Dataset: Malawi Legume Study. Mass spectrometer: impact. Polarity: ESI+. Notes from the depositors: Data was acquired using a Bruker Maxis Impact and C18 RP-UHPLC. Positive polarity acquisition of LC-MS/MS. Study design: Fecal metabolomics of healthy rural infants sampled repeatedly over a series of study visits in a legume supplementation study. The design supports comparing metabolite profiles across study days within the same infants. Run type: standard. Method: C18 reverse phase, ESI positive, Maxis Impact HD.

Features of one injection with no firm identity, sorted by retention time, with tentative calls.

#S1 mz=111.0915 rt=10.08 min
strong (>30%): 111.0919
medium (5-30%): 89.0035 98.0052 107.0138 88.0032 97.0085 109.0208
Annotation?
Tentative composition C6H11N2+. This scan alone may not settle the call.

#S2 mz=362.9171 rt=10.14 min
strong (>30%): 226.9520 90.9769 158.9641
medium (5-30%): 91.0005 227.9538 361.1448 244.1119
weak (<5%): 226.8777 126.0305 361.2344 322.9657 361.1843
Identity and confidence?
Likely inorganic or metal-containing ion.

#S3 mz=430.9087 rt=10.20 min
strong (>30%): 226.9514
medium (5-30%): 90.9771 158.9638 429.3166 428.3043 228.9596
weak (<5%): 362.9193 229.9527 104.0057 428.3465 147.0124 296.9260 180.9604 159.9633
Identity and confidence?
Likely inorganic or metal-containing ion.

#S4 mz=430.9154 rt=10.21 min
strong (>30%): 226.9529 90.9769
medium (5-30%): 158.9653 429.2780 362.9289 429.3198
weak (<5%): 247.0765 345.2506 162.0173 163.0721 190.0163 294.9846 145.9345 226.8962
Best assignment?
Likely inorganic or metal-containing ion.

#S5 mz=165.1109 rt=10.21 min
strong (>30%): 124.0873 [C6H10N3+ (loss of H4NNa)]
medium (5-30%): 148.0867 165.1108 [precursor] 125.0827 120.0806 123.0845 147.0952 149.0671 147.9277
weak (<5%): 108.0560
What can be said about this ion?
Tentative composition C6H14N4Na+. Another ion of the same compound would help confirm this.

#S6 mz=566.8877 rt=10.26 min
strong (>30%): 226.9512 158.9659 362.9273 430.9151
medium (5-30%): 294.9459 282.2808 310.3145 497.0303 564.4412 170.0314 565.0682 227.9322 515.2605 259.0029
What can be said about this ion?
Likely inorganic or metal-containing ion. This scan alone may not settle the call.

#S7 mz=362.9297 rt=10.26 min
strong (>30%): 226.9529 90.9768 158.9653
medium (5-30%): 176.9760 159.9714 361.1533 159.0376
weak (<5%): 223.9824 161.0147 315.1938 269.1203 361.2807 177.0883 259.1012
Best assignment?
Likely inorganic or metal-containing ion.

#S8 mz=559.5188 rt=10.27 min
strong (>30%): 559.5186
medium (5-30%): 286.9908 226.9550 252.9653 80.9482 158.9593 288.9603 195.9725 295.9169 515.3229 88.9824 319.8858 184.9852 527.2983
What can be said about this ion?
Tentative composition C34H68N2NaO2+. Another ion of the same compound would help confirm this.

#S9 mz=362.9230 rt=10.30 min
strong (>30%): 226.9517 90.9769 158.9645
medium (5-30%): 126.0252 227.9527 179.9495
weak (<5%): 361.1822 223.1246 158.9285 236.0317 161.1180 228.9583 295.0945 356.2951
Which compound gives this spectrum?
Likely inorganic or metal-containing ion.

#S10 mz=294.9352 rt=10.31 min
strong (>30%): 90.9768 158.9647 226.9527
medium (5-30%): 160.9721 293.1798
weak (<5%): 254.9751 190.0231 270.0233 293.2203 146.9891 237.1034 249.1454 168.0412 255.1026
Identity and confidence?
Likely inorganic or metal-containing ion.

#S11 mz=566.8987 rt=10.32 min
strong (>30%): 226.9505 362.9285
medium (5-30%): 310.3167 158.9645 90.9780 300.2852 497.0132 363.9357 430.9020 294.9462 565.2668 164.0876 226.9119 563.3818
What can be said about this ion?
Likely inorganic or metal-containing ion. This scan alone may not settle the call.

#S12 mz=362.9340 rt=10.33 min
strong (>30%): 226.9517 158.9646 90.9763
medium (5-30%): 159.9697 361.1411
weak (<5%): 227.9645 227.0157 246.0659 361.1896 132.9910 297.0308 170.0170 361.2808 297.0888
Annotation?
Probably not a sample metabolite as such: salt cluster ion, C2H9O10SNa6+.

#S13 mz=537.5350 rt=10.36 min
strong (>30%): 282.2800 [C18H36NO+] 537.5319 [precursor]
medium (5-30%): 283.2830 281.2969 [C18H37N2+] 299.3074 [C18H39N2O+] 300.3131
weak (<5%): 226.9594 200.9506 90.9775 535.0219 282.1575 494.9323 279.3475 283.2221
Identity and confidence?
[M+H]+ of C34H68N2O2; a weak lead is N-[2-(hexadecanoylamino)ethyl]hexadecanamide, CCCCCCCCCCCCCCCC(=O)NCCNC(=O)CCCCCCCCCCCCCCC or something close to it. This scan alone may not settle the call.
Candidates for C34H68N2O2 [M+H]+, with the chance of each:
  N-[2-(hexadecanoylamino)ethyl]hexadecanamide, CCCCCCCCCCCCCCCC(=O)NCCNC(=O)CCCCCCCCCCCCCCC 70%
  not listed 30%

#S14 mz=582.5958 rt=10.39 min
strong (>30%): 282.2801 [C18H36NO+] 283.2881
medium (5-30%): 299.3075 [C18H39N2O+] 263.9587 537.5347 [C34H69N2O2+ (loss of C2H7N)] 538.5571 [C35H72NO2+ (loss of CH4N2)] 195.9752 243.9401 90.9793 226.9577 140.9722 308.9597 407.0055 467.9082
What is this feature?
[M+NH4]+ of C36H72N2O2; a weak lead is N-[2-(hexadecanoylamino)ethyl]octadecanamide, CCCCCCCCCCCCCCCCCC(=O)NCCNC(=O)CCCCCCCCCCCCCCC or something close to it. This scan alone may not settle the call.
Candidates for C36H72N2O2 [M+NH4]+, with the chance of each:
  N-[2-(hexadecanoylamino)ethyl]octadecanamide, CCCCCCCCCCCCCCCCCC(=O)NCCNC(=O)CCCCCCCCCCCCCCC 69%
  not listed 31%

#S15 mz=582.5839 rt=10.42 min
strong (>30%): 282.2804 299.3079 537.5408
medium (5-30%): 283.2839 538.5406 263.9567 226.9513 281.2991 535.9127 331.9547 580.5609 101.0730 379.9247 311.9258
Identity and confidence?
Tentative composition C37H76NO3+. Some main peaks are unassigned, so the spectrum may be mixed.
